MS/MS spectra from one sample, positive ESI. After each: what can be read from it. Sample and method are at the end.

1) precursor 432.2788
over 33%: [89.0593 [C4H9O2+],133.0874 [C9H11N+•]]
8 to 33%: [177.1098,389.1550,327.1945,283.1800,393.0504,67.0152]
up to 8%: [392.9402]
Annotation: Tentative composition C18H42NO10+. This scan alone may not settle the call. Elutes at 1.2 min.

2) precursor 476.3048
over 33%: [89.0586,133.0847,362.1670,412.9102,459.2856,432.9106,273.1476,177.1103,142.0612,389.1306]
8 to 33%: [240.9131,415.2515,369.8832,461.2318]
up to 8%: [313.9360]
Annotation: Tentative composition C20H46NO11+. Elutes at 1.4 min.

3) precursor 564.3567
over 33%: [89.0589 [C4H9O2+]]
8 to 33%: [385.1398,456.0457,87.0434 [C4H7O2+],178.1147,131.0725]
up to 8%: [133.0854 [C6H13O3+]]
Annotation: Tentatively dodecaethylene glycol, OCCOCCOCCOCCOCCOCCOCCOCCOCCOCCOCCOCCO or a related isomer (C24H50O13, [M+NH4]+). Elutes at 1.3 min.
Chance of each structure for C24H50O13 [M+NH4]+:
  dodecaethylene glycol, OCCOCCOCCOCCOCCOCCOCCOCCOCCOCCOCCOCCO (0.27)
  not listed (0.73)

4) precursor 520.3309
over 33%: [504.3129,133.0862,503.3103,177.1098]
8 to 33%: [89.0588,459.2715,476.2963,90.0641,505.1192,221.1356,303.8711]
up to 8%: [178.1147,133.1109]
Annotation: Composition C22H50NO12+; not identified further. This scan alone may not settle the call. Elutes at 1.4 min.

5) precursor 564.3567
over 33%: [264.1075 [C10H18NO7+],89.0590 [C4H9O2+]]
8 to 33%: [485.1080,133.0831,86.0967]
up to 8%: [366.9935]
Annotation: Tentative composition C24H54NO13+. Elutes at 1.2 min.

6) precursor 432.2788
over 33%: [89.0589 [C4H9O2+],133.0850 [C6H13O3+]]
8 to 33%: [177.1095,367.8211,371.2228,415.2499,197.9744]
up to 8%: [221.1409,414.8187,416.1811]
Annotation: Tentative composition C18H42NO10+. This scan alone may not settle the call. Elutes at 1.2 min.

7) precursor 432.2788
over 33%: [89.0593 [C4H9O2+],133.0842]
8 to 33%: [90.0615,177.1139 [C11H15NO+•],91.0742 [C4H11O2+],134.0873,416.2569,415.2427]
up to 8%: [371.2197,87.0418]
Annotation: Composition C18H42NO10+; not identified further. Likely class: Organooxygen compounds. This scan alone may not settle the call. Elutes at 1.4 min.

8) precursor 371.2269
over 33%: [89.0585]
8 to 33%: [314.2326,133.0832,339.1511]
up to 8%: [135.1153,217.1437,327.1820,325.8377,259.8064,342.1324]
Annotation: Composition C16H35O9+; not identified further. This ion alone may not settle the call. Elutes at 1.4 min.

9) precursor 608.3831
over 33%: [59.0486 [C3H7O+],177.1143 [C11H15NO+•],87.0433 [C4H7O2+],486.9897,133.0836,284.9708,89.0584]
up to 8%: [59.0694]
Annotation: Tentative composition C26H58NO14+. Elutes at 1.4 min.

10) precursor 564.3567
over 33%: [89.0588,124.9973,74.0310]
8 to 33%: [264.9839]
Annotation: Tentatively dodecaethylene glycol, OCCOCCOCCOCCOCCOCCOCCOCCOCCOCCOCCOCCO (C24H50O13, [M+NH4]+). Elutes at 1.3 min.

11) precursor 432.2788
over 33%: [89.0594 [C4H9O2+ from *CCOCCO],133.0836]
8 to 33%: [177.1132,315.1558,90.0625,221.1373 [C10H21O5+ from *CCOCCOCCOCCOCCO],341.8042,368.8297]
up to 8%: [388.8858,230.8993,386.8470]
Annotation: Likely Nonaethylene glycol, OCCOCCOCCOCCOCCOCCOCCOCCOCCO (C18H38O10, [M+NH4]+). Likely class: Organooxygen compounds. This scan alone may not settle the call. Elutes at 1.4 min.
Chance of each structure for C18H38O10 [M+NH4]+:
  Nonaethylene glycol, OCCOCCOCCOCCOCCOCCOCCOCCOCCO (0.72)
  not listed (0.28)

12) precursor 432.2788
over 33%: [89.0587 [C4H9O2+ from *CCOCCO],133.0838]
8 to 33%: [201.0866,415.2490,283.1751 [C12H27O7+ from *OCCOCCOCCOCCOCCOCCO]]
up to 8%: [312.9950,388.2427,131.0703 [C6H11O3+],364.8664,416.2453,352.8268,371.2263]
Annotation: Likely Nonaethylene glycol, OCCOCCOCCOCCOCCOCCOCCOCCOCCO (C18H38O10, [M+NH4]+). Likely class: Organooxygen compounds. This scan alone may not settle the call. Elutes at 1.3 min.
Chance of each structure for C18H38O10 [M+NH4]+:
  Nonaethylene glycol, OCCOCCOCCOCCOCCOCCOCCOCCOCCO (0.71)
  not listed (0.29)

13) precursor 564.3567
over 33%: [133.0862 [C6H13O3+ from *CCOCCOCCO]]
8 to 33%: [89.0584,444.7689,222.1430,354.2186,473.7491]
up to 8%: [73.0659,500.7395,466.1381,547.3320]
Annotation: Likely dodecaethylene glycol, OCCOCCOCCOCCOCCOCCOCCOCCOCCOCCOCCOCCO (C24H50O13, [M+NH4]+). Likely class: Organooxygen compounds. Elutes at 1.2 min.
Chance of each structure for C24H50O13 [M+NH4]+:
  dodecaethylene glycol, OCCOCCOCCOCCOCCOCCOCCOCCOCCOCCOCCOCCO (0.75)
  OCCOCCOCCOCCOCCOCCCCOCCOCCOCCOCCOCCOO (0.04)
  not listed (0.21)

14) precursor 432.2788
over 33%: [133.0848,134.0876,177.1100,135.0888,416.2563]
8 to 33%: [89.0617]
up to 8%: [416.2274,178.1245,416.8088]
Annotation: Composition C18H42NO10+; not identified further. This scan alone may not settle the call. Some main peaks are unassigned, so the spectrum may be mixed. Elutes at 1.5 min.

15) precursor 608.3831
over 33%: [87.0438 [C4H7O2+],89.0589 [C4H9O2+]]
8 to 33%: [530.2924,177.1105]
up to 8%: [407.0909]
Annotation: Tentatively HO-PEG13-OH, OCCOCCOCCOCCOCCOCCOCCOCCOCCOCCOCCOCCOCCO (C26H54O14, [M+NH4]+). Likely class: Organooxygen compounds. Elutes at 1.4 min.
Chance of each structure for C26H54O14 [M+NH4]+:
  HO-PEG13-OH, OCCOCCOCCOCCOCCOCCOCCOCCOCCOCCOCCOCCOCCO (0.65)
  not listed (0.35)

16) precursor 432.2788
over 33%: [89.0596 [C4H9O2+ from *CCOCCO]]
8 to 33%: [133.0834,177.1116 [C8H17O4+ from *CCOCCOCCOCCO],259.9739,415.2515 [C18H39O10+],143.0321,372.2301]
up to 8%: [367.1832,346.8684,304.1654,134.0872]
Annotation: Likely Nonaethylene glycol, OCCOCCOCCOCCOCCOCCOCCOCCOCCO (C18H38O10, [M+NH4]+). Likely class: Organooxygen compounds. This scan alone may not settle the call. Elutes at 1.3 min.
Chance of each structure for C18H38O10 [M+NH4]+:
  Nonaethylene glycol, OCCOCCOCCOCCOCCOCCOCCOCCOCCO (0.72)
  not listed (0.28)

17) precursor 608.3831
over 33%: [89.0592 [C4H9O2+ from *CCOCCO],221.1362]
8 to 33%: [265.1655 [C12H25O6+ from *CCOCCOCCOCCOCCOCCO],133.0849 [C6H13O3+ from *CCOCCOCCO],175.0943,608.3777 [precursor],371.2202,140.0636]
up to 8%: [90.0621,564.7072,591.3574 [C26H55O14+],442.2720]
Annotation: Likely HO-PEG13-OH, OCCOCCOCCOCCOCCOCCOCCOCCOCCOCCOCCOCCOCCO (C26H54O14, [M+NH4]+). Elutes at 1.4 min.
Chance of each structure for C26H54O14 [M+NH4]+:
  HO-PEG13-OH, OCCOCCOCCOCCOCCOCCOCCOCCOCCOCCOCCOCCOCCO (0.83)
  not listed (0.17)

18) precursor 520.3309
over 33%: [89.0589 [C4H9O2+]]
8 to 33%: [259.0857,73.0636,133.0872]
up to 8%: [252.8907,89.1215]
Annotation: Tentatively undecaethylene glycol, OCCOCCOCCOCCOCCOCCOCCOCCOCCOCCOCCO (C22H46O12, [M+NH4]+). This scan alone may not settle the call. Elutes at 1.4 min.
Chance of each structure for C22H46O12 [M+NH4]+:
  undecaethylene glycol, OCCOCCOCCOCCOCCOCCOCCOCCOCCOCCOCCO (0.61)
  not listed (0.39)

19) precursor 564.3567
over 33%: [133.0847 [C6H13O3+ from *CCOCCOCCO],89.0588 [C4H9O2+ from *CCOCCO]]
8 to 33%: [310.8679,177.1100,547.3318 [C24H51O13+],428.8416,211.0170,221.1400 [C13H19NO2+•]]
up to 8%: [548.3367,265.1718]
Annotation: Likely dodecaethylene glycol, OCCOCCOCCOCCOCCOCCOCCOCCOCCOCCOCCOCCO (C24H50O13, [M+NH4]+). This scan alone may not settle the call. Elutes at 1.5 min.
Chance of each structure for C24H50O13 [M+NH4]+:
  dodecaethylene glycol, OCCOCCOCCOCCOCCOCCOCCOCCOCCOCCOCCOCCO (0.79)
  COC(COCCOCCOCCOCCOCCOCCOCCOCCOCCOCCO)OC (0.03)
  not listed (0.18)

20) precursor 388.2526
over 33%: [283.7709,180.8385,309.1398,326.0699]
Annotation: Composition C16H38NO9+; not identified further. This scan alone may not settle the call. Some main peaks are unassigned, so the spectrum may be mixed. Elutes at 1.3 min.

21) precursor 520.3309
over 33%: [133.0875,87.0438 [C4H7O2+],265.1601,504.3082,313.0480]
8 to 33%: [134.0912,503.3036 [C22H47O12+],420.8730]
Annotation: Tentative composition C22H50NO12+. Likely class: Organooxygen compounds. Elutes at 1.2 min.

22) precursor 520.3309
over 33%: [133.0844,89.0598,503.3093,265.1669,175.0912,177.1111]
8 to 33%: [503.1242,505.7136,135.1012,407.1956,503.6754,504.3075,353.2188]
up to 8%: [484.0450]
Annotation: Composition C22H50NO12+; not identified further. This scan alone may not settle the call. Elutes at 1.3 min.

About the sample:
Source: Tolypocladium inflatum
MS platform: 6545 Q-TOF LC/MS
Preparation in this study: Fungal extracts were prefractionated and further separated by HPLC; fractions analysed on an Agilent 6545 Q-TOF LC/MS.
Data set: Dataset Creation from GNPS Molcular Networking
